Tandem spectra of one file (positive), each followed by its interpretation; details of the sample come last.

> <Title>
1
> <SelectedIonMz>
430.3894
430.3879 | 8 = C25H52NO4+ precursor,
313.3003 | 3,
312.2983 | 24,
311.2950 | 100 = C20H39O2+,
158.9636 | 3
-> Tentatively bis(2-hydroxyethyl)-methyl-(2-octadecanoyloxyethyl)azanium, CCCCCCCCCCCCCCCCCC(=O)OCC[N+](C)(CCO)CCO or a related isomer (C25H52NO4, [M]+). Observed at 438 s.
Ranked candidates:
  bis(2-hydroxyethyl)-methyl-(2-octadecanoyloxyethyl)azanium, CCCCCCCCCCCCCCCCCC(=O)OCC[N+](C)(CCO)CCO as [M]+: 0.62
  2-(2-prop-2-enoxyethoxy)ethyl octadecanoate, C=CCOCCOCCOC(=O)CCCCCCCCCCCCCCCCC as [M+NH4]+: 0.04
  2-[2-[2-(methylamino)ethoxy]ethoxy]ethyl octadecanoate, CCCCCCCCCCCCCCCCCC(=O)OCCOCCOCCNC as [M+H]+: 0.03
  not listed: 0.31

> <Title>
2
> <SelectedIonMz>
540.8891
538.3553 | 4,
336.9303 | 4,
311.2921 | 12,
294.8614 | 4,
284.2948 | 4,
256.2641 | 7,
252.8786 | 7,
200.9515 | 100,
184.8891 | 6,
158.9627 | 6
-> Likely inorganic or metal-containing ion. Observed at 549 s.

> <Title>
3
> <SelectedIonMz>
256.2638
256.2635 | 100 = C16H34NO+ precursor,
186.1852 | 1 = C11H24NO+,
172.0847 | 1,
158.1546 | 2 = C9H20NO+,
144.1384 | 3 = C8H18NO+,
130.1229 | 3 = C7H16NO+,
116.1071 | 4 = C6H14NO+,
109.1022 | 1,
103.0958 | 2,
102.0916 | 10 = C5H12NO+,
97.1040 | 1,
95.0861 | 1 = C7H11+,
88.0759 | 11 = C4H10NO+,
85.1012 | 1 = C6H13+,
74.0605 | 3 = C3H8NO+,
71.0897 | 1,
69.0716 | 1
-> Likely Palmitamide, CCCCCCCCCCCCCCCC(N)=O or a close isomer (C16H33NO, [M+H]+). Observed at 468 s.
Ranked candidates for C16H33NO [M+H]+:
  Palmitamide, CCCCCCCCCCCCCCCC(N)=O: 0.74
  not listed: 0.26

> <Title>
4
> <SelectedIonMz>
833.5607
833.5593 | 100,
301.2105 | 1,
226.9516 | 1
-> Best ion formula, uncertain: C42H82NaO14+. This ion alone may not settle the call. Observed at 498 s.

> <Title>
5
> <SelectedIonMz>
789.5344
789.5339 | 100 = C40H78NaO13+ precursor,
787.5071 | 1,
200.9505 | 1 = C2HO11+
-> C40H78NaO13+; most likely C40H78O13 as [M+Na]+. No structure assigned. This ion alone may not settle the call. Observed at 499 s.

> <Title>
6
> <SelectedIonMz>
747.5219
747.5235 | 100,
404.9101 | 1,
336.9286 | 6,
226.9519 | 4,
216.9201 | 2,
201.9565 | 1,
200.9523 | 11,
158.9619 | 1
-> Best ion formula, uncertain: C38H76NaO12+. A better scan would help confirm this. Observed at 529 s.

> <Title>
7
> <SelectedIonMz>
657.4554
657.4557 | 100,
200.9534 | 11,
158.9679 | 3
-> Composition C34H66NaO10+; not identified further. This ion alone may not settle the call. Observed at 504 s.

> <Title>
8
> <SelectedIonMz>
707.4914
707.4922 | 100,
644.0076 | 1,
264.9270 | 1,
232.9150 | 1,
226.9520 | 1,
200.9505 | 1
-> Best ion formula, uncertain: C35H72NaO12+. This ion alone may not settle the call. Observed at 463 s.

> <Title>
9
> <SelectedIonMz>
743.4915
743.4919 | 100 = C38H72NaO12+ precursor,
336.9294 | 5,
264.9243 | 1,
226.9548 | 1,
216.9214 | 2,
200.9512 | 12 = C2HO11+,
158.9642 | 3,
90.9782 | 1 = C3NaO2+
-> Tentatively CCCCCC=CCC=CCCCCCCCC(=O)OCCOCCOCCOCCOCCOCCOCCOCCOCCOCCO or a related isomer (C38H72O12, [M+Na]+). This ion alone may not settle the call. Observed at 486 s.

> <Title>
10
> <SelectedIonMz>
512.5040
512.5059 | 74 = C32H66NO3+ precursor,
510.3465 | 3,
312.2990 | 2,
311.2899 | 5,
285.2711 | 3,
284.2665 | 25,
283.2635 | 89 = C18H35O2+,
274.2729 | 9 = C16H36NO2+,
257.2676 | 17,
256.2634 | 100 = C16H34NO+,
255.2329 | 3,
242.8472 | 4,
230.2469 | 2,
228.2311 | 3,
102.0934 | 3,
90.9762 | 3,
88.0762 | 5 = C4H10NO+
-> Composition C32H66NO3+; not identified further. A better scan would help confirm this. Observed at 545 s.

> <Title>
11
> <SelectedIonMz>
282.2794
282.2803 | 54 = C18H36NO+ precursor,
247.2423 | 28 = C18H31+,
240.2683 | 51 = C16H34N+,
163.1488 | 35,
149.1329 | 65 = C11H17+,
135.1172 | 79 = C10H15+,
128.1067 | 42 = C7H14NO+,
125.0960 | 34 = C8H13O+,
121.1013 | 64 = C9H13+,
114.0909 | 27 = C6H12NO+,
111.0818 | 33,
109.1019 | 49 = C8H13+,
107.0856 | 70 = C8H11+,
100.0767 | 44,
97.1020 | 93 = C7H13+,
97.0656 | 48 = C6H9O+,
95.0860 | 72 = C7H11+,
93.0710 | 42,
86.0608 | 35 = C4H8NO+,
83.0855 | 100 = C6H11+,
81.0709 | 40,
69.0701 | 51 = C5H9+
-> A weak lead: FA 18:1 amide, C18H35NO, [M+H]+. Observed at 476 s.

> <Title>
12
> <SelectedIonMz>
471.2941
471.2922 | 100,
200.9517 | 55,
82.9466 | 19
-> Best ion formula, uncertain: C25H43O8+. A better scan would help confirm this. Observed at 474 s.

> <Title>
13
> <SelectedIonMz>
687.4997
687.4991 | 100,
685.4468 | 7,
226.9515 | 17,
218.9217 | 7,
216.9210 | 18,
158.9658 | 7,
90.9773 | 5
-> Likely inorganic or metal-containing ion. Observed at 523 s.

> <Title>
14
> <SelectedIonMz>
338.3422
338.3411 | 70 = C22H44NO+ precursor,
321.3175 | 32,
303.3026 | 43,
156.1378 | 34 = C9H18NO+,
149.1325 | 68 = C11H17+,
142.1228 | 30 = C8H16NO+,
139.1116 | 40 = C9H15O+,
135.1165 | 80 = C10H15+,
128.1076 | 44 = C7H14NO+,
125.0964 | 42 = C8H13O+,
121.1015 | 42 = C9H13+,
114.0911 | 56 = C6H12NO+,
111.1185 | 37,
111.0802 | 57 = C7H11O+,
109.1009 | 47 = C8H13+,
107.0864 | 62 = C8H11+,
100.0760 | 45 = C5H10NO+,
97.1017 | 100 = C7H13+,
97.0652 | 46 = C6H9O+,
95.0871 | 55,
93.0699 | 36 = C7H9+,
83.0861 | 76 = C6H11+
-> C22H44NO+; most likely C22H43NO as [M+H]+. No structure assigned. Observed at 550 s.

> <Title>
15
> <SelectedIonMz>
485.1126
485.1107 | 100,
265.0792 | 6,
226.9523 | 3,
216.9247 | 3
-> Best ion formula, uncertain: C23H21F3N2NaO3S+. This ion alone may not settle the call. Observed at 461 s.

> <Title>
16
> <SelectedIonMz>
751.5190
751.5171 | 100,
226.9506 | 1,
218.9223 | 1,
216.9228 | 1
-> Best ion formula, uncertain: C37H76NaO13+. This ion alone may not settle the call. Observed at 459 s.

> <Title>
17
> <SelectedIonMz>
485.2889
453.7973 | 5,
453.2885 | 11,
265.0760 | 7,
216.9231 | 7,
171.1009 | 14 = C9H15O3+,
149.0978 | 22,
134.1025 | 10,
133.1007 | 100 = C10H13+,
127.0774 | 4,
111.0430 | 4 = C6H7O2+,
105.0695 | 4 = C8H9+,
91.0542 | 12 = C7H7+
-> Tentatively CCCc1ccc(C2OC(C(O)CO)C3OC(c4ccc(CCC)cc4)OC(CCC)C3O2)cc1 (C29H40O6, [M+H]+). A better scan would help confirm this. Observed at 455 s.
Ranked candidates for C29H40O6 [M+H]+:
  CCCc1ccc(C2OC(C(O)CO)C3OC(c4ccc(CCC)cc4)OC(CCC)C3O2)cc1: 0.54
  not listed: 0.46

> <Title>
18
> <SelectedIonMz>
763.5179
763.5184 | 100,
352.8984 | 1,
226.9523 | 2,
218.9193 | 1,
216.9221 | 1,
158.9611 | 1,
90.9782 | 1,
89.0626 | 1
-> Best ion formula, uncertain: C38H76NaO13+. A better scan would help confirm this. Observed at 492 s.

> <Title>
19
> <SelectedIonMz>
633.1494
633.1501 | 100 = C33H31Cl2N4O3S+ precursor,
373.0935 | 1,
357.0590 | 1 = C16H19Cl2N2OS+,
356.0674 | 1,
329.2437 | 2,
294.8683 | 1,
282.0524 | 1,
266.9954 | 1,
226.9521 | 4,
223.0631 | 1 = C11H12ClN2O+,
158.9650 | 2 = C4H2ClN3S+•,
90.9757 | 2
-> Best ion formula, uncertain: C33H31Cl2N4O3S+. A better scan would help confirm this. Observed at 534 s.
Ranked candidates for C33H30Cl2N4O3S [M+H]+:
  Cc1cc(C)c(C2C(C#N)=C(N)N(c3ccc(Cl)c([N+](=O)[O-])c3)C3=C2C(=O)CC(C)(C)C3)cc1CSc1ccc(Cl)cc1: 0.08
  Cc1cc(CSc2ccc(Cl)cc2)c(C)c(C2C(C#N)=C(N)N(c3cc([N+](=O)[O-])ccc3Cl)C3=C2C(=O)CC(C)(C)C3)c1: 0.04
  Cc1cc(C)c(C2C(C#N)=C(N)N(c3cc([N+](=O)[O-])ccc3Cl)C3=C2C(=O)CC(C)(C)C3)cc1CSc1ccc(Cl)cc1: 0.04
  Cc1cc(C)c(C2C(C#N)=C(N)N(c3ccc(Cl)cc3[N+](=O)[O-])C3=C2C(=O)CC(C)(C)C3)cc1CSc1ccc(Cl)cc1: 0.03
  Cc1cc(CSc2ccc(Cl)cc2)c(C)c(C2C(C#N)=C(N)N(c3ccc(Cl)c([N+](=O)[O-])c3)C3=C2C(=O)CC(C)(C)C3)c1: 0.03
  not listed: 0.78

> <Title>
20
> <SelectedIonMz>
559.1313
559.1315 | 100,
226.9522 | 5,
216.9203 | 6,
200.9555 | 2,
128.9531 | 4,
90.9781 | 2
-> Likely siloxane background ion. A better scan would help confirm this. Observed at 501 s.

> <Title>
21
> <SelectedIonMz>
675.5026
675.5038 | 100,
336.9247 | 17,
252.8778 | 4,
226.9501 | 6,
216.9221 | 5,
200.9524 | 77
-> Likely inorganic or metal-containing ion. Observed at 542 s.

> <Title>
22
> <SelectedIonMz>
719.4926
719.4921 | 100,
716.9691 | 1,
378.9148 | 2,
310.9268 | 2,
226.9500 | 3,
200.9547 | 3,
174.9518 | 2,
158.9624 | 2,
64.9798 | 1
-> Best ion formula, uncertain: C36H72NaO12+. This ion alone may not settle the call. Observed at 494 s.

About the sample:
Source given for the study: Marine Sediment
MS platform: impact
Run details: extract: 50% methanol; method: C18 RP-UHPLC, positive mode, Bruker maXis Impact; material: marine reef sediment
Project: SEED Sediment Samples Dec 2018
Tags: Marine Sediment, Reef, Soil
